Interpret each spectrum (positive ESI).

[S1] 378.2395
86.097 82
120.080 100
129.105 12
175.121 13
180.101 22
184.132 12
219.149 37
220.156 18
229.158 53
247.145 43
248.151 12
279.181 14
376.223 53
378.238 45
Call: Likely formula C20H31N3O4 ([M+H]+, ion C20H32N3O4+). This scan alone may not settle the call. Observed at 3.2 min.
Possible structures for C20H31N3O4 [M+H]+ (probability): Phe-Val-Ile, CCC(C)C(NC(=O)C(NC(=O)C(N)Cc1ccccc1)C(C)C)C(=O)O, p=0.13; Phe-Val-Leu, CC(C)CC(NC(=O)C(NC(=O)C(N)Cc1ccccc1)C(C)C)C(=O)O, p=0.03; none of these, p=0.84
Fragment ions: 378.238 = C20H32N3O4+ precursor; 247.145 = C14H19N2O2+; 220.156 = C10H22NO4+; 219.149 = C13H19N2O+; 180.101 = C10H14NO2+; 120.080 = C8H10N+; 86.097 = C5H12N+

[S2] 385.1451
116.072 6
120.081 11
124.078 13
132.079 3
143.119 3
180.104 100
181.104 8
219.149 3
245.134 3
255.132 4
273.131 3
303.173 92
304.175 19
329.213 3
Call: Best ion formula, uncertain: C17H25N2O6S+. This scan alone may not settle the call. Observed at 3.2 min.
Fragment ions: 303.173 = C17H23N2O3+; 180.104 = C10H14NO2+; 124.078 = C7H10NO+; 120.081 = C8H10N+; 116.072 = C5H10NO2+

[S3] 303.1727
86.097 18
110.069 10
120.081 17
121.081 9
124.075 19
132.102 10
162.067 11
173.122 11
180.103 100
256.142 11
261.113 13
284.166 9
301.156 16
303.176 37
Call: Best ion formula, uncertain: C17H23N2O3+. Observed at 3.2 min.
Fragment ions: 180.103 = C10H14NO2+; 132.102 = C6H14NO2+; 124.075 = C7H10NO+; 120.081 = C8H10N+; 86.097 = C5H12N+

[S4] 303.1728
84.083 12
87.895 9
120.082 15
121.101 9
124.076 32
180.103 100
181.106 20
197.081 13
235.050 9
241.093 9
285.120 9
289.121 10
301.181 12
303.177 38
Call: Likely formula C17H22N2O3 ([M+H]+, ion C17H23N2O3+). This scan alone may not settle the call. Observed at 3.2 min.
Fragment ions: 180.103 = C10H14NO2+; 124.076 = C7H10NO+; 121.101 = C9H13+; 120.082 = C8H10N+

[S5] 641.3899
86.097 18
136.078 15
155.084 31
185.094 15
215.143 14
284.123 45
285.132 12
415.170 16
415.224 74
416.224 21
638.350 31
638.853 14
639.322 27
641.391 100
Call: Fragments with one fitting formula: 86.097 C5H12N+. Commonly read as 86.097 (leucine or isoleucine immonium), though other structures fit. Observed at 3.2 min.

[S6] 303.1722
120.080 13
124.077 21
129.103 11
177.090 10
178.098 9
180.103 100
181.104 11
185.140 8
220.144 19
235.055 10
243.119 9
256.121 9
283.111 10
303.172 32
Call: Likely formula C17H22N2O3 ([M+H]+, ion C17H23N2O3+). This scan alone may not settle the call. Observed at 3.3 min.
Fragment ions: 303.172 = C17H23N2O3+ precursor; 180.103 = C10H14NO2+; 129.103 = C6H13N2O+; 124.077 = C7H10NO+; 120.080 = C8H10N+

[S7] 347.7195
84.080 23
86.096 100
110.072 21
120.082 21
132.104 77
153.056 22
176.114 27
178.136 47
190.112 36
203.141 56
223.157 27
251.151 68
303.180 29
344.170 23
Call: Fragments with one fitting formula: 132.104 C6H14NO2+, 86.096 C5H12N+, 84.080 C5H10N+. Commonly read as 86.096 (leucine or isoleucine immonium), 84.080 (lysine or pipecolate immonium), though other structures fit. Observed at 3.2 min.

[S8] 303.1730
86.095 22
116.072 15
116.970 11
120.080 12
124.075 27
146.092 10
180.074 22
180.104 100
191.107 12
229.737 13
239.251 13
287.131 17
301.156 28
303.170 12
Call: Likely formula C17H22N2O3 ([M+H]+, ion C17H23N2O3+). This scan alone may not settle the call. Observed at 3.2 min.
Fragment ions: 303.170 = C17H23N2O3+ precursor; 191.107 = C12H15O2+; 180.104 = C10H14NO2+; 124.075 = C7H10NO+; 120.080 = C8H10N+; 116.072 = C5H10NO2+; 86.095 = C5H12N+

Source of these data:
Source: Mus musculus
Instrument: maXis
Preparation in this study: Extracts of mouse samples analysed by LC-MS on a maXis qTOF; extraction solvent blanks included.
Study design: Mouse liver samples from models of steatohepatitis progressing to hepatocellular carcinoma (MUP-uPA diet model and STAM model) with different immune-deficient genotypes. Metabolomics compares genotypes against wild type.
Model: MUP-uPA
Genotype: Cd8a knockout
Title: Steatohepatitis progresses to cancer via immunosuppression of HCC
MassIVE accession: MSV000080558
